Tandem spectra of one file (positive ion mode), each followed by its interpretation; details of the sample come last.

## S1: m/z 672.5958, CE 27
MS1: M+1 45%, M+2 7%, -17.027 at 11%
**BIG PEAKS** 143.0152 [C6H7O2S+] 115.0205 [C5H7OS+]
**MID-SIZE PEAKS** 89.0051 [C3H5OS+] 161.0256 [C6H9O3S+]
**SMALL PEAKS** 385.2744 413.3054
Result: [M+NH4]+ of C40H78O4S; a weak lead is hexadecyl 3-(3-octadecoxy-3-oxopropyl)sulfanylpropanoate, CCCCCCCCCCCCCCCCCCOC(=O)CCSCCC(=O)OCCCCCCCCCCCCCCCC or something close to it. RT 14.2 min.
Candidates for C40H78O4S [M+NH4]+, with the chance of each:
  hexadecyl 3-(3-octadecoxy-3-oxopropyl)sulfanylpropanoate, CCCCCCCCCCCCCCCCCCOC(=O)CCSCCC(=O)OCCCCCCCCCCCCCCCC (55%)
  not listed (45%)

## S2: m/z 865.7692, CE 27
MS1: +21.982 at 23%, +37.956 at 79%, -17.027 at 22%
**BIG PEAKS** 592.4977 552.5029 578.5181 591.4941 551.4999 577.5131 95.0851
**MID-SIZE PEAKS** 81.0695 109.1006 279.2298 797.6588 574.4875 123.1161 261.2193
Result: Ion formula C53H102NO7+; adduct and structure open. What was isolated is the M+1 isotope of that ion. RT 14.4 min.

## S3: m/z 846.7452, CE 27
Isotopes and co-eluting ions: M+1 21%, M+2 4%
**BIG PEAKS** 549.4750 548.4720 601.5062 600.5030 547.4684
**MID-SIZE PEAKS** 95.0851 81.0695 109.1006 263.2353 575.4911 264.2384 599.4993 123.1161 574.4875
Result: Ion formula C53H98NO6+; adduct and structure open. What was isolated is the M+2 isotope of that ion. RT 14.3 min.

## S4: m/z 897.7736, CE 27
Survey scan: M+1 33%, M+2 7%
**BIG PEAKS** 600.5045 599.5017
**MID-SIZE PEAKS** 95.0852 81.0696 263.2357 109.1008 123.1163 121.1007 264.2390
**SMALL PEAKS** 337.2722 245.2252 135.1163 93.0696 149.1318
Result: Ion formula C57H102NO6+; adduct and structure open. What was isolated is the M+1 isotope of that ion. RT 14.3 min.

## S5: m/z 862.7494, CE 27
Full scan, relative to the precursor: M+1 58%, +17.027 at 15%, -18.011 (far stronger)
**BIG PEAKS** 577.5151 [C37H69O4+] 575.4996 [C37H67O4+]
**MID-SIZE PEAKS** 313.2715 [C19H37O3+] 95.0850 [C7H11+] 339.2869 [C21H39O3+] 109.1006 [C8H13+] 81.0695 [C6H9+]
**SMALL PEAKS** 239.2353 [C16H31O+] 123.1161 [C9H15+] 265.2507 603.5305 83.0851 97.1007 121.1005
Result: C53H100NO7+; most likely C53H96O7 as [M+NH4]+. No structure assigned. Likely class: Glycerolipids. RT 14.3 min.

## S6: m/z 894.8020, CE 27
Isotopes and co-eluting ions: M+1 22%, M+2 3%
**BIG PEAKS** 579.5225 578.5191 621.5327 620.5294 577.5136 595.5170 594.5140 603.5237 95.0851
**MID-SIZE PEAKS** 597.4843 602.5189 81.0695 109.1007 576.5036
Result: Ion formula C55H106NO7+; adduct and structure open. What was isolated is the M+2 isotope of that ion. RT 14.2 min.

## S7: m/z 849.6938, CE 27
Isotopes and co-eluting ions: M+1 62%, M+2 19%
**BIG PEAKS** 849.6885 [C53H94NaO6+ precursor]
**MID-SIZE PEAKS** 569.4502 [C35H62NaO4+] 621.4813 [C39H66NaO4+] 547.4684
**SMALL PEAKS** 599.5002 597.4813 [C37H66NaO4+] 593.4504 [C37H62NaO4+] 575.5004 595.4664 81.0695 [C6H9+] 303.2275 [C18H32NaO2+] 95.0852 [C7H11+] 578.5193 109.1006 [C8H13+]
Result: Tentative composition C53H94NaO6+. RT 14.3 min.

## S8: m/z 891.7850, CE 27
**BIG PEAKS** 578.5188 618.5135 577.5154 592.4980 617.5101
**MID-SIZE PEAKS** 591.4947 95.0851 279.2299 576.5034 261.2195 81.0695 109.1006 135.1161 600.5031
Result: Ion formula C55H104NO7+; adduct and structure open. What was isolated is the M+1 isotope of that ion. RT 14.4 min.

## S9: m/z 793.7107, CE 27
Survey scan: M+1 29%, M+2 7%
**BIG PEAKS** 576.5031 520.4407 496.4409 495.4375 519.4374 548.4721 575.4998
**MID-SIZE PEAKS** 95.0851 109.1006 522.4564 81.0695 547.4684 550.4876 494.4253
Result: Ion formula C49H94NO6+; adduct and structure open. What was isolated is the M+1 isotope of that ion. RT 14.4 min.

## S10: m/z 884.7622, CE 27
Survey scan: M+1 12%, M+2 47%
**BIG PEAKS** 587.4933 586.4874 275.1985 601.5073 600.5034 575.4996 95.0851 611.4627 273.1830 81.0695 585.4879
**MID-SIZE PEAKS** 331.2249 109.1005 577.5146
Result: Ion formula C56H100NO6+; adduct and structure open. What was isolated is the M+2 isotope of that ion. RT 14.3 min.

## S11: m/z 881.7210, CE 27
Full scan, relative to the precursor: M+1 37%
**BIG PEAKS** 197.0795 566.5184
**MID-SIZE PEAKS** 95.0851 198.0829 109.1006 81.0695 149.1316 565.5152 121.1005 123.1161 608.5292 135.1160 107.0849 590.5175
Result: By mass alone: 149.1316 C11H17+, 135.1160 C10H15+, 123.1161 C9H15+, 121.1005 C9H13+, 109.1006 C8H13+, 107.0849 C8H11+, 95.0851 C7H11+, 81.0695 C6H9+. No formula scored well. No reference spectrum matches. RT 14.4 min.

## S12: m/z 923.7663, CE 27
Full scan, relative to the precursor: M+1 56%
**BIG PEAKS** 923.7605 [C57H104NaO7+ precursor]
**MID-SIZE PEAKS** 641.5071 [C39H70NaO5+] 321.2377 [C18H34NaO3+]
**SMALL PEAKS** 639.4916 [C39H68NaO5+] 606.5490 625.5125 [C39H70NaO4+] 319.2221 [C18H32NaO3+] 603.5306 605.5447 604.5341 643.5241 578.5200 95.0850 [C7H11+]
Result: Tentative composition C57H104NaO7+. RT 14.3 min.

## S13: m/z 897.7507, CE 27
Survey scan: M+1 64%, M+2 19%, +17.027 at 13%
**BIG PEAKS** 897.7454 [C55H102NaO7+ precursor]
**MID-SIZE PEAKS** 321.2378 [C18H34NaO3+] 641.5071 [C39H70NaO5+] 615.4918 [C37H68NaO5+]
**SMALL PEAKS** 599.4971 [C37H68NaO4+] 577.5151 600.5021 319.2220 [C18H32NaO3+]
Result: Tentative composition C55H102NaO7+. RT 14.3 min.

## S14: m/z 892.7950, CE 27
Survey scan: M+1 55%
**BIG PEAKS** 577.5154 [C37H69O4+] 619.5255 [C39H71O5+] 593.5101 [C37H69O5+]
**MID-SIZE PEAKS** 601.5153 575.5000 [C37H67O4+] 95.0851 [C7H11+] 109.1006 [C8H13+] 81.0695 [C6H9+] 263.2353 [C18H31O+] 265.2509 [C18H33O+] 313.2716 [C19H37O3+] 245.2248 [C18H29+] 97.1007 [C7H13+] 493.3855 [C30H53O5+]
Result: C55H106NO7+; most likely C55H102O7 as [M+NH4]+. No structure assigned. RT 14.2 min.

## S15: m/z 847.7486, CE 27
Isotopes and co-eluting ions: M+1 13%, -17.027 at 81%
**BIG PEAKS** 549.4751 550.4780 [C34H64NO4+] 548.4716 602.5094 [C38H68NO4+] 601.5060
**MID-SIZE PEAKS** 95.0851 [C7H11+] 600.5028 81.0695 [C6H9+] 547.4674 576.4993 577.5069 109.1007 [C8H13+] 574.4811 [C36H64NO4+] 578.5093 [C36H68NO4+]
Result: Ion formula C52H99N2O6+; adduct and structure open. This ion alone may not settle the call. RT 14.3 min.

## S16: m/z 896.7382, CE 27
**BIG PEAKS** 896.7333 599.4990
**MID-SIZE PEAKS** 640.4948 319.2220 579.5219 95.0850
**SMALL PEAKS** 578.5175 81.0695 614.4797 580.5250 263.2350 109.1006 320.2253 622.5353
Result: By mass alone: 109.1006 C8H13+, 95.0850 C7H11+, 81.0695 C6H9+. No formula scored well. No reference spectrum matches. RT 14.3 min.

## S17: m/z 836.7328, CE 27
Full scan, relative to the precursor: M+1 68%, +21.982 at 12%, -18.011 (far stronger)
**BIG PEAKS** 577.5153 [C37H69O4+] 549.4840 [C35H65O4+] 551.4997 [C35H67O4+]
**MID-SIZE PEAKS** 95.0850 [C7H11+] 313.2715 [C19H37O3+] 239.2354 [C16H31O+] 265.2511 [C18H33O+] 81.0695 [C6H9+] 109.1006 [C8H13+]
**SMALL PEAKS** 83.0850 [C6H11+] 123.1162 [C9H15+] 97.1008 [C7H13+] 563.4624 [C35H63O5+] 135.1158
Result: Tentative composition C51H98NO7+. RT 14.3 min.

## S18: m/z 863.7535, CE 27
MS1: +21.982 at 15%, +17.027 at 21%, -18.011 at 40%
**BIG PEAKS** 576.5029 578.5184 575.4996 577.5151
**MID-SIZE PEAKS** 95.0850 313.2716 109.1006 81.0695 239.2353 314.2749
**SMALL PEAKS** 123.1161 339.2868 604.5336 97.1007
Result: Ion formula C53H100NO7+; adduct and structure open. What was isolated is the M+1 isotope of that ion. RT 14.3 min.

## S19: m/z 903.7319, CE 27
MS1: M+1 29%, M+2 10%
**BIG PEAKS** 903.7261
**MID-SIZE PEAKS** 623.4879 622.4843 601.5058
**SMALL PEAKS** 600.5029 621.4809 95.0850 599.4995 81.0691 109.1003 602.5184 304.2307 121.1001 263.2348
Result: Tentative composition C57H98NaO6+. What was isolated is the M+2 isotope of that ion. RT 14.4 min.

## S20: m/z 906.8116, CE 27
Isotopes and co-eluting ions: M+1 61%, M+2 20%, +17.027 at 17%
**BIG PEAKS** 591.5314 [C38H71O4+] 619.5246 [C39H71O5+] 607.5255 [C38H71O5+]
**MID-SIZE PEAKS** 601.5148 589.5150 [C38H69O4+] 577.5154 [C37H69O4+] 95.0850 [C7H11+] 633.5411 [C40H73O5+] 109.1006 [C8H13+] 81.0695 [C6H9+] 97.1007 [C7H13+] 83.0851 [C6H11+] 593.5463 [C38H73O4+] 265.2506 [C18H33O+]
Result: Tentative composition C56H108NO7+. RT 14.4 min.

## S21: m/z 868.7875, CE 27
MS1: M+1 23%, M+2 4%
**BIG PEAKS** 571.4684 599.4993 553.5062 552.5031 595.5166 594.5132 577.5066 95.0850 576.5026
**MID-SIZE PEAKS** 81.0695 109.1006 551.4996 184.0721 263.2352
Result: Tentative composition C53H104NO7+. What was isolated is the M+2 isotope of that ion. RT 14.2 min.

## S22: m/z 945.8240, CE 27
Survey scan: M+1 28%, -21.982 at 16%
**BIG PEAKS** 632.5648 646.5443 618.5124 630.5486 602.5186 648.5604 81.0695 [C6H9+] 95.0851 [C7H11+] 617.5095 [C39H69O5+] 631.5618 [C41H75O4+] 645.5421 [C41H73O5+] 877.7100 109.1005 [C8H13+] 601.5134
Result: Tentative composition C58H109N2O7+. This ion alone may not settle the call. RT 14.3 min.

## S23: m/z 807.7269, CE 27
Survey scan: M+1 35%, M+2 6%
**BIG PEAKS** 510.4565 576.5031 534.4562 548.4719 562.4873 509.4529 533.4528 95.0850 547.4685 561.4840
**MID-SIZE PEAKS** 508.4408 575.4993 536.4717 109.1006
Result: Ion formula C50H96NO6+; adduct and structure open. What was isolated is the M+1 isotope of that ion. RT 14.4 min.

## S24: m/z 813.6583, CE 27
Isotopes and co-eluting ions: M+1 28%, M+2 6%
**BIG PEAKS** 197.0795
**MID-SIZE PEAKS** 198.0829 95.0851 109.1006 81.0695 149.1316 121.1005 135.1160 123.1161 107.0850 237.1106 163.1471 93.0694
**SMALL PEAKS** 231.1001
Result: By mass alone: 163.1471 C12H19+, 149.1316 C11H17+, 135.1160 C10H15+, 123.1161 C9H15+, 121.1005 C9H13+, 109.1006 C8H13+, 107.0850 C8H11+, 95.0851 C7H11+, 93.0694 C7H9+, 81.0695 C6H9+. No formula scored well. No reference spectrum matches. RT 14.2 min.

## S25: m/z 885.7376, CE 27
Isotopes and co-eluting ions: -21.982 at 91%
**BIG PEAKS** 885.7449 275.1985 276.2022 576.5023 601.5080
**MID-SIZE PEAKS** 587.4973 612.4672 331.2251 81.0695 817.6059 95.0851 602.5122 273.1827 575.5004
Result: By mass alone: 95.0851 C7H11+, 81.0695 C6H9+. No formula scored well. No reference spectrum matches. RT 14.2 min.

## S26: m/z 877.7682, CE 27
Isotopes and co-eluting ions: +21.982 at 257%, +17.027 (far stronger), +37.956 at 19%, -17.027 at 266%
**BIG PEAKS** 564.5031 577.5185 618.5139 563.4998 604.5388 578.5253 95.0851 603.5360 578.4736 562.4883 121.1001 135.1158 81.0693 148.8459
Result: Ion formula C54H102NO7+; adduct and structure open. What was isolated is the M+1 isotope of that ion. RT 14.2 min.

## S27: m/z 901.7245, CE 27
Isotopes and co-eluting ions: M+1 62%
**BIG PEAKS** 901.7195 [C57H98NaO6+ precursor] 621.4813 [C39H66NaO4+]
**MID-SIZE PEAKS** 599.4995
**SMALL PEAKS** 95.0851 [C7H11+] 81.0695 [C6H9+] 303.2274 [C18H32NaO2+] 602.5111 263.2351 603.5128 109.1006 601.5085 123.1161
Result: Tentative composition C57H98NaO6+. RT 14.4 min.

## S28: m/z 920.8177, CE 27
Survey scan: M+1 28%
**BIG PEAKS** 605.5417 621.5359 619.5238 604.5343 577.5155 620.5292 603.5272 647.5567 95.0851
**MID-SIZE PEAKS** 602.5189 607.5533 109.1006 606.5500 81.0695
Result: Ion formula C57H108NO7+; adduct and structure open. What was isolated is the M+2 isotope of that ion. RT 14.3 min.

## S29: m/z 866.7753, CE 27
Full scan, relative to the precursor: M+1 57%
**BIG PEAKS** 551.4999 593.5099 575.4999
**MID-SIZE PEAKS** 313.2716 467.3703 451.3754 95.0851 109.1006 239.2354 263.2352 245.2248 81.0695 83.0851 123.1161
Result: Tentative composition C53H102NO7+. What was isolated is the M+2 isotope of that ion. RT 14.2 min.

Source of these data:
Organism: Helicoverpa armigera
Acquired on: Thermo Fusion Tribrid Orbitrap
Method: positive mode
Time: late response (48 h)
Medium: artificial diet
Material: whole larvae
Treatment: artificial diet (control)
Sample metadata: sample source: Late
Data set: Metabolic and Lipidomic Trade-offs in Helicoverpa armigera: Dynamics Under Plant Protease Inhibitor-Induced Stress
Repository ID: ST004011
